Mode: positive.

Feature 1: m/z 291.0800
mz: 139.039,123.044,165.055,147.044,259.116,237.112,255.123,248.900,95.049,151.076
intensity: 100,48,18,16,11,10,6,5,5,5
assignment: C7H7O3+ (loss of C7H8N2S),C7H7O2+ (loss of C7H8N2OS),C9H9O3+ (loss of C5H6N2S),C9H7O2+ (loss of C5H8N2OS),-,-,-,-,C6H7O+ (loss of C8H8N2O2S),C9H11O2+ (loss of C5H4N2OS)
Assignment: Tentative composition C14H15N2O3S+. Estimated probability 0.61. Retention time: 1.2 min.
Possible structures for C14H14N2O3S [M+H]+ (probability): Cc1cc(C)nc(SCC(=O)c2ccc(O)c(O)c2)n1, p=0.21 | something else, p=0.79

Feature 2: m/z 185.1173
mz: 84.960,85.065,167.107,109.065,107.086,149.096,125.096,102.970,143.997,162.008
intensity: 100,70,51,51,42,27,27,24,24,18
assignment: -,C5H9O+ (loss of C5H8O2),C10H15O2+ (loss of H2O),C7H9O+ (loss of C3H8O2),C8H11+ (loss of C2H6O3),-,-,-,-,-
Assignment: Likely formula C10H16O3 ([M+H]+, ion C10H17O3+). Estimated probability 0.85. Retention time: 1.2 min.

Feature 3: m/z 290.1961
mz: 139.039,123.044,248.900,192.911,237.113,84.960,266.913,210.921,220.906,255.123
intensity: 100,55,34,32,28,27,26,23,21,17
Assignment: Tentative composition C14H28NO5+. This spectrum alone may not be enough to confirm it. Much of the strong signal is not assigned to this ion. Retention time: 1.2 min.

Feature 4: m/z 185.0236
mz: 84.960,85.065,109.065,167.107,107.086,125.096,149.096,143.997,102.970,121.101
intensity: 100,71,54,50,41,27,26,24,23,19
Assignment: Reads as calcium adduct ion (CaC6H8N3Na+). This scan alone may not settle the call. Estimated probability 0.71. Retention time: 1.2 min.

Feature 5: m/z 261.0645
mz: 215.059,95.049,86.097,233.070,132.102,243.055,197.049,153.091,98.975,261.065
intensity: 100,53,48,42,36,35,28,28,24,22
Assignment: Reads as metal adduct ion. Estimated probability 0.63. Retention time: 1.2 min.

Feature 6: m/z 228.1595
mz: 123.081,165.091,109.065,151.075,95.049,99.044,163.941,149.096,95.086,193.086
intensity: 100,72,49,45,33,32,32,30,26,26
assignment: -,C10H13O2+ (loss of C2H9NO),C7H9O+ (loss of C5H13NO2),C9H11O2+ (loss of C3H11NO),C6H7O+ (loss of C6H15NO2),C5H7O2+ (loss of C7H15NO),-,-,C7H11+ (loss of C5H11NO3),-
Assignment: Likely formula C12H18O3 ([M+NH4]+, ion C12H22NO3+). Estimated probability 0.87. Retention time: 1.2 min.

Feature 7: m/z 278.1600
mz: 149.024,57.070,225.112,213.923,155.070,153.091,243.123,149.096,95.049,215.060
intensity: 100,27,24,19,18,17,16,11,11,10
assignment: C8H5O3+ (loss of C4H19NO3),C4H9+,C12H17O4+ (loss of 2 H2O + NH3),-,-,C9H13O2+ (loss of C3H11NO4),C12H19O5+ (loss of H2O + NH3),-,C6H7O+ (loss of C6H17NO5),-
Assignment: Likely formula C12H20O6 ([M+NH4]+, ion C12H24NO6+). This scan alone may not settle the call. Estimated probability 0.90. Retention time: 1.2 min.

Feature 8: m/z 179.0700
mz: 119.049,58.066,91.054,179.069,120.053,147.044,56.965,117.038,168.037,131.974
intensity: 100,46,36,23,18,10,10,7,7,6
assignment: C8H7O+ (loss of C2H4O2),-,C7H7+ (loss of C3H4O3),C10H11O3+ (precursor),-,C9H7O2+ (loss of CH4O),-,-,-,-
Assignment: Likely formula C10H10O3 ([M+H]+, ion C10H11O3+). Estimated probability 0.85. Retention time: 1.2 min.

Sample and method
Sample origin: Homo sapiens
MS platform: Q Exactive
Sample: material: oral cavity; clinical group: healthy; method: C18 positive ESI, Q Exactive; extract: ethanol-water (9:1)
Study: Amerindians UrbanizationGradient
Accession: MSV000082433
